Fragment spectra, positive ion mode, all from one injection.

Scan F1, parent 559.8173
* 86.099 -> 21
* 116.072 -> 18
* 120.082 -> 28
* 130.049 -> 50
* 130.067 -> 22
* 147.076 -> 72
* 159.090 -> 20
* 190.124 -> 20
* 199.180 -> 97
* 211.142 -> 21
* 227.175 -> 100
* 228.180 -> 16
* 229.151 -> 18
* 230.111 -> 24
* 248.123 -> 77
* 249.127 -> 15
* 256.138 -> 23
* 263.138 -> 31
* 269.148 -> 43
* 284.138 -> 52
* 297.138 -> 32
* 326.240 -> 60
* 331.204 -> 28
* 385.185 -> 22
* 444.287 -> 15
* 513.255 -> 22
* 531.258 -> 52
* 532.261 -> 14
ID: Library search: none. No formula scored well. Low-mass fragments fit 130.049 C5H8NO3+. Observed at 270 s.

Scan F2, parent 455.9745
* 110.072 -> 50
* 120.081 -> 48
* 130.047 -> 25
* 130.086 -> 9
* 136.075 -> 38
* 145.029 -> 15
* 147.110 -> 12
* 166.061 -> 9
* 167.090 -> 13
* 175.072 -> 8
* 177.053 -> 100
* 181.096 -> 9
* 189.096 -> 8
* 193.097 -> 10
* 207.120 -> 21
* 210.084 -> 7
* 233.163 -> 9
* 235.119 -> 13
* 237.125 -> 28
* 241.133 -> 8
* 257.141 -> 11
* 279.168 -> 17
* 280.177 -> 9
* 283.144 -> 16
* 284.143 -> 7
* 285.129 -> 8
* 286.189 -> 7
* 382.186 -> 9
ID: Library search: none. No formula scored well. Observed at 273 s.

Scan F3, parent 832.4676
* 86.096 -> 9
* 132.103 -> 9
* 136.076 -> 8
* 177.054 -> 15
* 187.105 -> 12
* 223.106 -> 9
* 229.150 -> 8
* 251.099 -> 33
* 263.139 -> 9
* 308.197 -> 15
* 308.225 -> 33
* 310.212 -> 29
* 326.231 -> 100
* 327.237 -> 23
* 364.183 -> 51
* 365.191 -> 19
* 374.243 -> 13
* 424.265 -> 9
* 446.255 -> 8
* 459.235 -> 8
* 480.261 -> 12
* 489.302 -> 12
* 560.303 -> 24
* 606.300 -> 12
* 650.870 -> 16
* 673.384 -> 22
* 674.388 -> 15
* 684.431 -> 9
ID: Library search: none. No formula scored well. Low-mass fragments fit 136.076 C8H10NO+, 86.096 C5H12N+. Observed at 279 s.

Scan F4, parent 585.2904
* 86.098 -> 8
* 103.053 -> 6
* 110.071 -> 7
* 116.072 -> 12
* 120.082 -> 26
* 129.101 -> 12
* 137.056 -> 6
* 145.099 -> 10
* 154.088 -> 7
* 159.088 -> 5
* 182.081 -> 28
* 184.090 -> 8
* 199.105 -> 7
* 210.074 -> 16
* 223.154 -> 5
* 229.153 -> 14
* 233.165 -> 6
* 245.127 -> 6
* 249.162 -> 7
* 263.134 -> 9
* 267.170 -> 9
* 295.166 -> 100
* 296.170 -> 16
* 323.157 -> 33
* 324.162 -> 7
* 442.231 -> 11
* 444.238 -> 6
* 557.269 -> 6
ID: Ion C30H41N4O8+, likely [M+H]+ of C30H40N4O8; structure open. This scan alone may not settle the call. Observed at 279 s.
Peak assignments: 110.071: C5H8N3+; 129.101: C6H13N2O+; 137.056: C3H9N2O4+; 159.088: C5H11N4O2+; 182.081: C9H12NO3+; 199.105: C4H15N4O5+; 229.153: C11H21N2O3+; 233.165: C14H21N2O+; 245.127: C14H17N2O2+; 249.162: C19H21+; 263.134: C9H19N4O5+; 267.170: C14H23N2O3+; 295.166: C15H23N2O4+; 442.231: C24H32N3O5+; 444.238: C25H34NO6+

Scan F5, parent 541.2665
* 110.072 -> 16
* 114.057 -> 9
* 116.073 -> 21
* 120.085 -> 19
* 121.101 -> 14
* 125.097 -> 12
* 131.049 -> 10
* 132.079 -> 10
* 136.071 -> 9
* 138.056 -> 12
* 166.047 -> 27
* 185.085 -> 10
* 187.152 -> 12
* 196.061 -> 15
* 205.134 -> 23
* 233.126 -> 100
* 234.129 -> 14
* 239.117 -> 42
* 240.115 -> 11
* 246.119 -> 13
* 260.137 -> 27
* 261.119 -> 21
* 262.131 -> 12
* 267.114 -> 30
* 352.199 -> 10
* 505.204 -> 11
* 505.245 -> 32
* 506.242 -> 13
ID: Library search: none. No formula scored well. Precursor loses 2 H2O to 505.245. Low-mass fragments fit 138.056 C7H8NO2+, 121.101 C9H13+. Observed at 280 s.

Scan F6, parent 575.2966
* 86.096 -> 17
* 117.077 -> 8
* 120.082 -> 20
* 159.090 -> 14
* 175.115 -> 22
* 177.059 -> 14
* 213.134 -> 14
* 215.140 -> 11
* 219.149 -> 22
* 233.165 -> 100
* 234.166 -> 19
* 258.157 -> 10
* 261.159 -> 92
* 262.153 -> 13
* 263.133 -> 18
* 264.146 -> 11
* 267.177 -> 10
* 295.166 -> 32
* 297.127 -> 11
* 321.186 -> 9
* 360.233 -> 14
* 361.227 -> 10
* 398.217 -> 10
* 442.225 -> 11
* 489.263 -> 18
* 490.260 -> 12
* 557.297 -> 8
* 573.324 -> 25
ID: Ion formula probably C31H39N6O5+. Observed at 281 s.
Peak assignments: 86.096: C5H12N+; 213.134: C9H17N4O2+; 215.140: C10H19N2O3+; 219.149: C13H19N2O+; 233.165: C14H21N2O+; 261.159: C15H21N2O2+; 263.133: C9H19N4O5+; 267.177: C8H23N6O4+; 297.127: C22H17O+; 360.233: C25H30NO+; 361.227: C24H29N2O+; 398.217: C21H28N5O3+; 442.225: C26H28N5O2+; 489.263: C27H33N6O3+ loss of C4H6O2

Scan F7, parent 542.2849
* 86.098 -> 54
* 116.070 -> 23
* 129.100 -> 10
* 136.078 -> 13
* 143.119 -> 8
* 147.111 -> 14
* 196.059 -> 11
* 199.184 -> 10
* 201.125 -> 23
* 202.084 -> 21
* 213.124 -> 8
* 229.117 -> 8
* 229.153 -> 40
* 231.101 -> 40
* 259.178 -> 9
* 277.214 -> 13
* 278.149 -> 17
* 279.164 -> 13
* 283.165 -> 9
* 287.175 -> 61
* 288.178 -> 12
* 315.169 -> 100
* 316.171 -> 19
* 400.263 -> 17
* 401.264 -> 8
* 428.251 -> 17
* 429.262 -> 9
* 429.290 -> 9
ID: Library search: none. No formula scored well. Low-mass fragments fit 116.070 C5H10NO2+. Observed at 285 s.

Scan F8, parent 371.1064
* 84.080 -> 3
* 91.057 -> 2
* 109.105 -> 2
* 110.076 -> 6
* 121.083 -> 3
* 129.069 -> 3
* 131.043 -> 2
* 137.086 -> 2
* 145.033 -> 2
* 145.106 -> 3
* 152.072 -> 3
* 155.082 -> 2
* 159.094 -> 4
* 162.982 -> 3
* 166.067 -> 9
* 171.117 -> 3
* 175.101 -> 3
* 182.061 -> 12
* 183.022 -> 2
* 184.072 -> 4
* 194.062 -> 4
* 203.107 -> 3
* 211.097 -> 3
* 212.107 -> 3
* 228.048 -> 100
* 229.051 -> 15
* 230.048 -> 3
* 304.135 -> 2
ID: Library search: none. Candidate ion formulas, none certain: C19H19N2O4S+ 0.14. Observed at 301 s.

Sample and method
Species: Mus musculus
Acquired on: maXis
Study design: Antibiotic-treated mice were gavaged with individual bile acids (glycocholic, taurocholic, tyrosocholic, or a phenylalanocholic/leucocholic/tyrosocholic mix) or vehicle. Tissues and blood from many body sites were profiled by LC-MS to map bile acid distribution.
Sample metadata: treatment: gavage of Taurocholic acid; method: C18 reverse phase, ESI positive, maXis Impact HD; background: antibiotic treated (ampicillin, vancomycin, neomycin, metronidazole); health: healthy; material: caecum; extract: methanol-water (7:3)
Data set: Antibiotic Mice All Tissue
Keywords: Antibiotics, Bile Acids, Mice tissue
